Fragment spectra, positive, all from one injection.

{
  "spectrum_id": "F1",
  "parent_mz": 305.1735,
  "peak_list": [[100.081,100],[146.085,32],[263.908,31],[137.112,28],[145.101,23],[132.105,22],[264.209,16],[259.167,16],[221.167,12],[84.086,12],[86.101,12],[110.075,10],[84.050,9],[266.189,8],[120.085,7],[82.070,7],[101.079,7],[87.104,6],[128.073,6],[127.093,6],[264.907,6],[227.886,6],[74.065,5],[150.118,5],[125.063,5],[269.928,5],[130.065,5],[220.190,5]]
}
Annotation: Best ion formula, uncertain: C13H25N2O6+. This scan alone may not settle the call. Some main peaks are unassigned, so the spectrum may be mixed. Observed at 2.2 min.

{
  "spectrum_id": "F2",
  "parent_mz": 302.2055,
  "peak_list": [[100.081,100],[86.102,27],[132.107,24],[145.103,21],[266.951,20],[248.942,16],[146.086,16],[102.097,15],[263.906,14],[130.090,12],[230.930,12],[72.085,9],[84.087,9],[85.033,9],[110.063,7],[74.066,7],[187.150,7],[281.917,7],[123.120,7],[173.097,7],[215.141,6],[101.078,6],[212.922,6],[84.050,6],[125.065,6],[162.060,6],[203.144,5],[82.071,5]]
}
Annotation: Best ion formula, uncertain: C14H28N3O4+. Another ion of the same compound would help confirm this. Some main peaks are unassigned, so the spectrum may be mixed. Observed at 2.3 min.

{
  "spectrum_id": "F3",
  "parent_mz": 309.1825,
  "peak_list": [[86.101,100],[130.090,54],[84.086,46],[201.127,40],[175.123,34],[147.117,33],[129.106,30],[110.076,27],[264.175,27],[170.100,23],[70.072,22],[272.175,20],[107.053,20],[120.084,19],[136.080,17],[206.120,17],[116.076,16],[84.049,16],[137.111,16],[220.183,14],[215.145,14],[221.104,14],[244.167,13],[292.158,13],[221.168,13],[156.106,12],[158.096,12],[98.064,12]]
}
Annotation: Best ion formula, uncertain: C16H25N2O4+. This scan alone may not settle the call. Some main peaks are unassigned, so the spectrum may be mixed. Observed at 2.8 min.

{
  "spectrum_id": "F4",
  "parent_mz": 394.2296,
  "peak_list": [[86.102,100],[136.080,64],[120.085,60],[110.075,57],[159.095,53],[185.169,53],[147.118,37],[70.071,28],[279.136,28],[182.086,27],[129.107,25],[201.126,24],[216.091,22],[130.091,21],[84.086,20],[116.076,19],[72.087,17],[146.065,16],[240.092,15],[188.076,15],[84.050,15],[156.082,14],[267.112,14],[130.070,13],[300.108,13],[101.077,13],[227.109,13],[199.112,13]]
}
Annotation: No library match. No confident formula. Observed at 3.2 min.

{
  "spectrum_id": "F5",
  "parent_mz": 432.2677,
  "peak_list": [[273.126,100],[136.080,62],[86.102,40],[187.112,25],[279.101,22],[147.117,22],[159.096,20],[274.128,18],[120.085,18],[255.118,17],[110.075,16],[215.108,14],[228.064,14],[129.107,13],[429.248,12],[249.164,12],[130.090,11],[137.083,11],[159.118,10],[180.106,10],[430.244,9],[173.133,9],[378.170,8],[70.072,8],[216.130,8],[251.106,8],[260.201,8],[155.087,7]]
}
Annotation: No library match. No confident formula. Observed at 3.7 min.

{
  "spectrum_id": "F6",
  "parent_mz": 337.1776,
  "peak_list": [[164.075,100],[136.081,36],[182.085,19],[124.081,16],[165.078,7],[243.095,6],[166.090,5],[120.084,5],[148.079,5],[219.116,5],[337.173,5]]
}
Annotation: Best ion formula, uncertain: C17H25N2O5+. Another ion of the same compound would help confirm this. Some main peaks are unassigned, so the spectrum may be mixed. Observed at 3.8 min.

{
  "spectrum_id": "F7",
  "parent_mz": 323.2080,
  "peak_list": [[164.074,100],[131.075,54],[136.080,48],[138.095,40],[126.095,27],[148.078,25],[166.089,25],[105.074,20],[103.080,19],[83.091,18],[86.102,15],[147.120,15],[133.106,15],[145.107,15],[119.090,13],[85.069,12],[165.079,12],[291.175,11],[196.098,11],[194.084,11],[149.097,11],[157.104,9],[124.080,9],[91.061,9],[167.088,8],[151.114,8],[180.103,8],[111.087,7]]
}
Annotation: Best ion formula, uncertain: C15H31O7+. Another ion of the same compound would help confirm this. Some main peaks are unassigned, so the spectrum may be mixed. Observed at 4.1 min.

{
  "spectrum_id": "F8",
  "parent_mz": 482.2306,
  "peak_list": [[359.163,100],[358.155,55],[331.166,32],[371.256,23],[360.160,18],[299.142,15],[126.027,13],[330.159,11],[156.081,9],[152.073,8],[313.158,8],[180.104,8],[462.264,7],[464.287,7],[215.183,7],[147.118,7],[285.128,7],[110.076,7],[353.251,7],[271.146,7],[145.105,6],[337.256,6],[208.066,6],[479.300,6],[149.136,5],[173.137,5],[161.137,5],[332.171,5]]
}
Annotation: Likely formula C26H31N3O6 ([M+H]+, ion C26H32N3O6+). Likely class: Tetrapyrroles and derivatives. This scan alone may not settle the call. Estimated probability 0.73. Observed at 4.7 min.
Peaks: 359.163 C19H23N2O5+ | 331.166 C18H23N2O4+ | 313.158 C18H21N2O3+ | 299.142 C17H19N2O3+ | 271.146 C16H19N2O2+ | 215.183 C16H23+ | 180.104 C10H14NO2+ | 156.081 C11H10N+ | 147.118 C11H15+

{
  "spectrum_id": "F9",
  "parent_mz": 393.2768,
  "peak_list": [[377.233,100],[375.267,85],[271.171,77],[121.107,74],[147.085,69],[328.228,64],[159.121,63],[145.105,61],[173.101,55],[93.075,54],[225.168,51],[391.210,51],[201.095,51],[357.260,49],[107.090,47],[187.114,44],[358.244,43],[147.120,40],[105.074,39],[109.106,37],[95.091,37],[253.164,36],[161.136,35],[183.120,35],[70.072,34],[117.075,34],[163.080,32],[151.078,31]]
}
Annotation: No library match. No confident formula. Precursor loses H2O to 375.267, H2O + NH3 to 358.244, 2 H2O to 357.260. Observed at 4.7 min.

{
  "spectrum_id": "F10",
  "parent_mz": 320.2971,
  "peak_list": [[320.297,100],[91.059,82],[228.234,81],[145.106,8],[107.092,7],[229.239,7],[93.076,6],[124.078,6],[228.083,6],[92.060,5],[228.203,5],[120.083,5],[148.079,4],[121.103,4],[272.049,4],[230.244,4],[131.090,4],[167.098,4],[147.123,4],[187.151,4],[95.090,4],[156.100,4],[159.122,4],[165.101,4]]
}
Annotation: Likely formula C21H38NO ([M]+, ion C21H38NO+). Observed at 4.9 min.

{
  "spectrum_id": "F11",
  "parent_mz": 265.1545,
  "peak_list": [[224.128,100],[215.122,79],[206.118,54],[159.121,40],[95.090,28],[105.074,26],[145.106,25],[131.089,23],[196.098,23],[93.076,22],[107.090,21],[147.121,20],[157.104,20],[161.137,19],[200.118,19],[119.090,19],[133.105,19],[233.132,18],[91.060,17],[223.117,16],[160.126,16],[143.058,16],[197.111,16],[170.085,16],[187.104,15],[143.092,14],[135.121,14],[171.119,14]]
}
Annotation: Best ion formula, uncertain: C14H21N2O3+. This spectrum alone may not be enough to confirm it. Some main peaks are unassigned, so the spectrum may be mixed. Observed at 5.2 min.

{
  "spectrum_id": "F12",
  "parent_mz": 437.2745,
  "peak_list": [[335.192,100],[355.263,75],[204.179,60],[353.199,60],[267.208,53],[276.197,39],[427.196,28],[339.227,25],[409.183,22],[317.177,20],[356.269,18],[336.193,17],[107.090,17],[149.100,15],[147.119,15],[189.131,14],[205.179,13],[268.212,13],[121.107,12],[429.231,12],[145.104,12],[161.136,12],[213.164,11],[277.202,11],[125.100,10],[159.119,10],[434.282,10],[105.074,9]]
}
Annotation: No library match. No confident formula. Observed at 5.4 min.

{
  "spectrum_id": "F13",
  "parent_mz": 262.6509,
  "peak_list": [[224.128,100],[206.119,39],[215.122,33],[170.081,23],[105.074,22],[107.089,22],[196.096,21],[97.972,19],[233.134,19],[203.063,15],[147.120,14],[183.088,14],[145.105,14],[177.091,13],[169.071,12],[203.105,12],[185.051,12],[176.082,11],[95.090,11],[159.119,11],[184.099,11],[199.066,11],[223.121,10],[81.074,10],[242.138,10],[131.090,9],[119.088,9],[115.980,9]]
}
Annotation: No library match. No confident formula. Observed at 5.4 min.

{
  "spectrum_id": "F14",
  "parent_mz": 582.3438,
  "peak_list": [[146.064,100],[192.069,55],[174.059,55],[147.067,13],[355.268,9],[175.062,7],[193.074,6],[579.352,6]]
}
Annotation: Ion formula C34H48NO7+; adduct and structure open. This scan alone may not settle the call. Some main peaks are unassigned, so the spectrum may be mixed. Observed at 5.9 min.

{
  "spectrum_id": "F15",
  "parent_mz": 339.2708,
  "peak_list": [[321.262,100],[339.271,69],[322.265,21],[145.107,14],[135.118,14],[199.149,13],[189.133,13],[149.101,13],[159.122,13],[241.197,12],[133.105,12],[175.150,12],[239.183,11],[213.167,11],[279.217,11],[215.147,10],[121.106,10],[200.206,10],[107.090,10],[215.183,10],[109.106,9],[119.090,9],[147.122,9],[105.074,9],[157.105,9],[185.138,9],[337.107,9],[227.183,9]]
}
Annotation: Ion formula C24H35O+; adduct and structure open. This scan alone may not settle the call. Estimated probability 0.91. Observed at 6.2 min.
Peaks: 339.271 C24H35O+ (precursor) | 321.262 C24H33+ | 241.197 C18H25+ | 239.183 C18H23+ | 227.183 C17H23+ | 213.167 C16H21+ | 199.149 C15H19+ | 135.118 C10H15+
Ranked candidates for C24H34O [M+H]+: CC12CCC3C(CCC4CC(=C5C=CC=C5)CCC43C)C1CCC2O: 0.04 | C=C1CC2(C)C(CCC23OCCC3=CC)C2CCC3=CCCCC3C12: 0.03 | C=C1CCC2(CCC3C4C=CC5=CC(C)CCC5(C)C4CCC32C)O1: 0.03 | none of these: 0.90

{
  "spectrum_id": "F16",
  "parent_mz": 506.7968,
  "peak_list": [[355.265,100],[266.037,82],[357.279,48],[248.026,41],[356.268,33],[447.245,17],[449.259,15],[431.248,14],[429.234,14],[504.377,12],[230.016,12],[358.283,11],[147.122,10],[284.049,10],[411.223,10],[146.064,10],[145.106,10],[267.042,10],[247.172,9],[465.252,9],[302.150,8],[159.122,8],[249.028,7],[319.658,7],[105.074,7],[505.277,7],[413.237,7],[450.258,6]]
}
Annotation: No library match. No confident formula. Observed at 6.3 min.

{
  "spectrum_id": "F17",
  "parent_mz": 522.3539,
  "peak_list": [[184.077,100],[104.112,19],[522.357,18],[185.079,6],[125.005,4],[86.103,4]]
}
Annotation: Ion formula C26H53NO7P+; adduct and structure open. Likely class: Glycerophospholipids. This scan alone may not settle the call. Estimated probability 0.96. Observed at 6.8 min.
Peaks: 522.357 C26H53NO7P+ (precursor) | 184.077 C12H10NO+

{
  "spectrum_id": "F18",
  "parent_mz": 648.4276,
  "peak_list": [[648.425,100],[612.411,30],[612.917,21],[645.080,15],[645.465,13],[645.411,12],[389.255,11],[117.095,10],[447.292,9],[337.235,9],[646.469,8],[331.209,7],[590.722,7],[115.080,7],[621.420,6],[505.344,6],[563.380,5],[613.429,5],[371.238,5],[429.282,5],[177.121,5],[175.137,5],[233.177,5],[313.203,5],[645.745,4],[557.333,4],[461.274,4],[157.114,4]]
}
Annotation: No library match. No confident formula. Precursor loses HCN to 621.420, 2 H2O to 612.411. Observed at 8.6 min.

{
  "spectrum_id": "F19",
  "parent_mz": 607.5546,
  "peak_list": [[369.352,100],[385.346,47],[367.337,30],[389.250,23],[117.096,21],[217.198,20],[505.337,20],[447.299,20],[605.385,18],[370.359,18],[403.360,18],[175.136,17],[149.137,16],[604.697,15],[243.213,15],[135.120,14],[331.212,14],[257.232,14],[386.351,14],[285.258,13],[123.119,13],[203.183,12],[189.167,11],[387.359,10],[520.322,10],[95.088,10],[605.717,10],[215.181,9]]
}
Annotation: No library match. No confident formula. Observed at 8.6 min.

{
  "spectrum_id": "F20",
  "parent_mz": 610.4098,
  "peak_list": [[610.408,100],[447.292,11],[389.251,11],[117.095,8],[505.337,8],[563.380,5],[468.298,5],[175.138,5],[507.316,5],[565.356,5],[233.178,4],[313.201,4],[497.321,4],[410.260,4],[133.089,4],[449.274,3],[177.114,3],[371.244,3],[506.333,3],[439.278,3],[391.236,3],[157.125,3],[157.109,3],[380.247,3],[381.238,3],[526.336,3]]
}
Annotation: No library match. No confident formula. Precursor loses C2H7N to 565.356. Observed at 9.5 min.

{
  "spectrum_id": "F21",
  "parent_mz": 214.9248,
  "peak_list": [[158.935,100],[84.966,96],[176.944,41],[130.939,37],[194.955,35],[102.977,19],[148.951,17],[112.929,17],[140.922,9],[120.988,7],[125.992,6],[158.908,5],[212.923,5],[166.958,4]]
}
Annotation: Likely inorganic or metal-containing ion. Estimated probability 0.80. Observed at 12.5 min.

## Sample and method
Species: Mus musculus
Instrument: impact
Latitude and longitude as deposited: 32.84 N, 117.26 W
Material: feces
Health: Chagas disease (infected)
Treatment: Trypanosoma cruzi infection (CL+Luc)
Infection phase: post
Method: LC-MS C18 positive ESI, maXis Impact
Time: day 90 post-infection
Extract: 50% methanol
MassIVE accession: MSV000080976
